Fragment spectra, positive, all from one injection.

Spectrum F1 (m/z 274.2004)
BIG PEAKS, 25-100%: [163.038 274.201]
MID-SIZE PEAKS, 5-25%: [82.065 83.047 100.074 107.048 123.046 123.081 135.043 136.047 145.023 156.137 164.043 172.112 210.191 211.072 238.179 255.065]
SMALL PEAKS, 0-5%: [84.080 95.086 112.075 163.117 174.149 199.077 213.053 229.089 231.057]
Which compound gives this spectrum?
Ion C14H28NO4+, likely [M+H]+ of C14H27NO4; structure open. Some main peaks are unassigned, so the spectrum may be mixed. Retention 185 s.

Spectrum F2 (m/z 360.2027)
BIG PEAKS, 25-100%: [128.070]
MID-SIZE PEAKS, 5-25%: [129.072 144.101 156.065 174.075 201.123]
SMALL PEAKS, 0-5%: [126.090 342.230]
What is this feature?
Ion C17H30NO7+, likely [M+H]+ of C17H29NO7; structure open. (p = 0.86). Retention 186 s.
Peak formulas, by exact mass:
  174.075 = C7H12NO4+ loss of C10H18O3
  156.065 = C7H10NO3+
  144.101 = C7H14NO2+
  128.070 = C6H10NO2+
  126.090 = C7H12NO+

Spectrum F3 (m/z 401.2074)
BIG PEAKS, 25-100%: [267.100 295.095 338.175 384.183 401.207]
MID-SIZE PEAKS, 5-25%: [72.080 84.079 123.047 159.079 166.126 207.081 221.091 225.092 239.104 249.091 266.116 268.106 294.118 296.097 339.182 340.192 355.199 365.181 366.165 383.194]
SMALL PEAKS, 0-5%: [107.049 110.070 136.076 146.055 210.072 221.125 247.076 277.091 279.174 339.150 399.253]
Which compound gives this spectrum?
Tentative composition C22H29N2O5+. (p = 0.59). Retention 188 s.
Peak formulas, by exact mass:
  401.207 = C22H29N2O5+ (precursor)
  383.194 = C22H27N2O4+ loss of H2O
  366.165 = C22H24NO4+ loss of H2O + NH3
  365.181 = C22H25N2O3+ loss of 2 H2O
  355.199 = C21H27N2O3+ loss of CH2O2
  340.192 = C21H26NO3+ loss of CH3NO2
  338.175 = C21H24NO3+ loss of CH5NO2
  279.174 = C20H23O+ loss of C2H6N2O4
  267.100 = C17H15O3+ loss of C5H14N2O2
  266.116 = C17H16NO2+ loss of C5H13NO3
  239.104 = C16H15O2+ loss of C6H14N2O3
  225.092 = C15H13O2+ loss of C7H16N2O3
  221.091 = C11H13N2O3+ loss of C11H16O2
  159.079 = C11H11O+
  136.076 = C8H10NO+
  107.049 = C7H7O+
  84.079 = C5H10N+
  72.080 = C4H10N+

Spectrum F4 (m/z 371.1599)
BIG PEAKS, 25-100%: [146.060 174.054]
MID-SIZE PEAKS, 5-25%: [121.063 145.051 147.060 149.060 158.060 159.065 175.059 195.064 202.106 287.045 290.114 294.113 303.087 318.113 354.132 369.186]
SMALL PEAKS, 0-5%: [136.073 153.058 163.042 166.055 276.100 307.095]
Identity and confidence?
Tentative composition C20H23N2O5+. (p = 0.59). Retention 190 s.
Peak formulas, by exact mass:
  354.132 = C20H20NO5+ loss of NH3
  318.113 = C20H16NO3+ loss of 2 H2O + NH3
  307.095 = C19H15O4+ loss of CH8N2O
  294.113 = C18H16NO3+ loss of C2H7NO2
  290.114 = C19H16NO2+ loss of CH7NO3
  276.100 = C18H14NO2+ loss of C2H9NO3
  202.106 = C9H16NO4+ loss of C11H7NO
  195.064 = C10H11O4+ loss of C10H12N2O
  174.054 = C10H8NO2+ loss of C10H15NO3
  159.065 = C7H11O4+
  158.060 = C10H8NO+
  149.060 = C9H9O2+
  146.060 = C9H8NO+
  121.063 = C8H9O+

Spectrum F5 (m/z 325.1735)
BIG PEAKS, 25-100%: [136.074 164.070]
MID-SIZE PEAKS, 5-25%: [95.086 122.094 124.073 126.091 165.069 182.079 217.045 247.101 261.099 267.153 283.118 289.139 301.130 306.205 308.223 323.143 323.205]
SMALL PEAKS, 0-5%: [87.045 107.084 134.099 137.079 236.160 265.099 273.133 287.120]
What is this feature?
Tentative composition C16H25N2O5+. A better scan would help confirm this. (p = 0.80). Retention 195 s.
Peak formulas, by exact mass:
  182.079 = C9H12NO3+ loss of C7H13NO2
  165.069 = C13H9+ loss of C3H16N2O5
  164.070 = C9H10NO2+ loss of C7H15NO3
  136.074 = C8H10NO+ loss of C8H15NO4
  126.091 = C7H12NO+ loss of C9H13NO4
  107.084 = C8H11+
  95.086 = C7H11+
  87.045 = C4H7O2+

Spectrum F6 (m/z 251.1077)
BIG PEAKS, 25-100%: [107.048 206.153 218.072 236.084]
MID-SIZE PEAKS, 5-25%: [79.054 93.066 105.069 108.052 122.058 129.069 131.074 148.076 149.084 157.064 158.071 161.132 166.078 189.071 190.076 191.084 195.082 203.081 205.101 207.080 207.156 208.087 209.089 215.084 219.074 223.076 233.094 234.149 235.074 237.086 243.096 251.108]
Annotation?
Losses from the precursor: C2H4 to 223.076, CH2O2 to 205.101. Small ions: 161.132 C12H17+, 79.054 C6H7+. No formula scored well. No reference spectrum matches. Retention 203 s.

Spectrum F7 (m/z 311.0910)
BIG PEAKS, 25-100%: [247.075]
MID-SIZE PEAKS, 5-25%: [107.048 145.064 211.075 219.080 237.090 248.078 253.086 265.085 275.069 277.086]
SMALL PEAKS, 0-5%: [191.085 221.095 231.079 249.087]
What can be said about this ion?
Ion C18H15O5+, likely [M+H]+ of C18H14O5; structure open. (p = 0.88). Retention 209 s.
Peak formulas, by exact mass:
  275.069 = C18H11O3+ loss of 2 H2O
  265.085 = C17H13O3+ loss of CH2O2
  253.086 = C16H13O3+ loss of C2H2O2
  247.075 = C17H11O2+ loss of CH2O2 + H2O
  237.090 = C16H13O2+ loss of C2H2O3
  231.079 = C17H11O+ loss of CH4O4
  221.095 = C16H13O+ loss of C2H2O4
  219.080 = C16H11O+ loss of C2H4O4
  211.075 = C14H11O2+ loss of C4H4O3
  191.085 = C15H11+ loss of C3H4O5
  145.064 = C10H9O+ loss of C8H6O4
  107.048 = C7H7O+

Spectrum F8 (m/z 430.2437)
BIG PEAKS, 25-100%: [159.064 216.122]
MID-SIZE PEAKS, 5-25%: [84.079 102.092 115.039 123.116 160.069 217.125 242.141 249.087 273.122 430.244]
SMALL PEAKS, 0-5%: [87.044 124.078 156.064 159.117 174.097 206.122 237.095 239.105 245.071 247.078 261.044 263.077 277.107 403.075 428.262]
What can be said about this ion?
[M+H]+ of C21H35NO8, probably COC(=O)CCC(=O)OCCN1C(C)(C)CC(OC(=O)CCC(=O)OC)CC1(C)C. (p = 0.75). Retention 210 s.
Peak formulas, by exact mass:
  430.244 = C21H36NO8+ (precursor)
  263.077 = C10H15O8+ loss of C11H21N
  247.078 = C10H15O7+ loss of C11H21NO
  237.095 = C9H17O7+ loss of C12H19NO
  216.122 = C10H18NO4+
  159.117 = C12H15+
  159.064 = C7H11O4+
  156.064 = C7H10NO3+
  123.116 = C9H15+
  115.039 = C5H7O3+
  102.092 = C5H12NO+
  87.044 = C4H7O2+
Candidates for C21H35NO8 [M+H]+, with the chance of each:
  COC(=O)CCC(=O)OCCN1C(C)(C)CC(OC(=O)CCC(=O)OC)CC1(C)C (0.75)
  none of these (0.25)

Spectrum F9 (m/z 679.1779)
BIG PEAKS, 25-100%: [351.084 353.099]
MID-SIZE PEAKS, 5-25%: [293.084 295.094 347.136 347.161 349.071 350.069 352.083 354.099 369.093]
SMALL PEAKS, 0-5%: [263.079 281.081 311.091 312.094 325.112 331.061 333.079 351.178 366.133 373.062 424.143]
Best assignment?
Tentative composition C36H32NaO12+. (p = 0.58). Retention 210 s.
Peak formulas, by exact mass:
  347.136 = C24H20NaO+
  325.112 = C12H21O10+

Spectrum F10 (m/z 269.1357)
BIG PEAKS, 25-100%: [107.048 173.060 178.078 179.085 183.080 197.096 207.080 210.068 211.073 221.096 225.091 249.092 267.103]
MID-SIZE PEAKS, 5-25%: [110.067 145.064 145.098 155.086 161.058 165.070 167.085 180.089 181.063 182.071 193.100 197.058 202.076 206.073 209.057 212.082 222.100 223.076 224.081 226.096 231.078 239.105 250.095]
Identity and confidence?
Reads as calcium adduct ion (CaC12H25N2S+). (p = 0.64). Retention 221 s.

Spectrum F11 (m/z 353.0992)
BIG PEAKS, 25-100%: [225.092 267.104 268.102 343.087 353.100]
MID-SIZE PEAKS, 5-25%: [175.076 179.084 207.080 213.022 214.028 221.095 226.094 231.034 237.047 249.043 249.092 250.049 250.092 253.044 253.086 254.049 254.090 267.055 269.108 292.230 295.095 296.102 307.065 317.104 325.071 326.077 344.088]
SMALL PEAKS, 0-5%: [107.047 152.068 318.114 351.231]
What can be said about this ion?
Tentative composition C18H18NaO6+. A better scan would help confirm this. Retention 221 s.

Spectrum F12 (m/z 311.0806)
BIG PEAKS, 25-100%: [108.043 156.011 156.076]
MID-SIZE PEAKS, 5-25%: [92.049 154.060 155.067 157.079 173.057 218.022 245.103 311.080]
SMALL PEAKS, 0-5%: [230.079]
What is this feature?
[M+H]+ of C12H14N4O4S, probably Sulfadimethoxine, COc1cc(NS(=O)(=O)c2ccc(N)cc2)nc(OC)n1. (p = 0.79). Retention 232 s.
Peak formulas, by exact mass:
  311.080 = C12H15N4O4S+ (precursor)
  245.103 = C12H13N4O2+ loss of H2O2S
  218.022 = C6H8N3O4S+ loss of C6H7N
  156.076 = C6H10N3O2+ loss of C6H5NO2S
  156.011 = C6H6NO2S+ loss of C6H9N3O2
  154.060 = C6H8N3O2+ loss of C6H7NO2S
  108.043 = C6H6NO+
  92.049 = C6H6N+
Candidates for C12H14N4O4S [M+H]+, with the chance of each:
  Sulfadimethoxine, COc1cc(NS(=O)(=O)c2ccc(N)cc2)nc(OC)n1 (0.79)
  sulphamoprine, COc1cc(OC)nc(NS(=O)(=O)c2ccc(N)cc2)n1 (0.09)
  Sulfadoxine, COc1ncnc(NS(=O)(=O)c2ccc(N)cc2)c1OC (0.05)
  none of these (0.07)

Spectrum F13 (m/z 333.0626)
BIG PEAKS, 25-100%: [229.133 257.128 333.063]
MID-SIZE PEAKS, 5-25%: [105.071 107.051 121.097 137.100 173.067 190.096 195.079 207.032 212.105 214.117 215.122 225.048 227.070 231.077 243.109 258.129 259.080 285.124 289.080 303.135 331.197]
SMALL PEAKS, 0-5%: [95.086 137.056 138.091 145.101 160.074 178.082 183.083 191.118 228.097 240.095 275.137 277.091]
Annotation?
Composition C12H14N4NaO4S+; not identified further. This ion alone may not settle the call. Some main peaks are unassigned, so the spectrum may be mixed. Retention 234 s.

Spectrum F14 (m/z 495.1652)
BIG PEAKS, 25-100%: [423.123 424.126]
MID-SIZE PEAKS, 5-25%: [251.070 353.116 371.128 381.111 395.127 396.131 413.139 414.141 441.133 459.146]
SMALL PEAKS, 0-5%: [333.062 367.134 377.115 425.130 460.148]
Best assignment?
Tentative composition C27H27O9+. (p = 0.52). Retention 234 s.
Peak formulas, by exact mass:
  441.133 = C27H21O6+ loss of 3 H2O
  423.123 = C27H19O5+ loss of H8O4
  413.139 = C26H21O5+ loss of CH6O4
  395.127 = C26H19O4+ loss of CH8O5
  381.111 = C25H17O4+ loss of C2H10O5
  377.115 = C26H17O3+ loss of CH10O6
  353.116 = C24H17O3+ loss of C3H10O6
  333.062 = C16H13O8+ loss of C11H14O
  251.070 = C16H11O3+

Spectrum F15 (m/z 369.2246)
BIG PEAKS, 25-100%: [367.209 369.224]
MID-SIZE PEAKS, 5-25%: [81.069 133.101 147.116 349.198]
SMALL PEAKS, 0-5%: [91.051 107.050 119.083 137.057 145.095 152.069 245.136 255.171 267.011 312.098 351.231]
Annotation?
Tentative composition C18H34NaO6+. A better scan would help confirm this. Retention 235 s.

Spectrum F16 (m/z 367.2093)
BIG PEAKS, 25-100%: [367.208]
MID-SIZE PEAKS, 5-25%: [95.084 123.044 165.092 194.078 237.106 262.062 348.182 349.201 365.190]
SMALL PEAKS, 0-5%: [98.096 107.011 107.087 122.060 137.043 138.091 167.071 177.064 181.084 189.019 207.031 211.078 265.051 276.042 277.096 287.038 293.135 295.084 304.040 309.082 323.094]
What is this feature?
Tentative composition C18H32NaO6+. A better scan would help confirm this. Retention 237 s.

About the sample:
Species: Ceratotherium simum simum
Instrument: maXis
Preparation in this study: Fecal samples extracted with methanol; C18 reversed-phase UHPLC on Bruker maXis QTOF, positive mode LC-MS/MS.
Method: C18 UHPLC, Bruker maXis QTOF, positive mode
Material: feces
Extract: methanol
Study: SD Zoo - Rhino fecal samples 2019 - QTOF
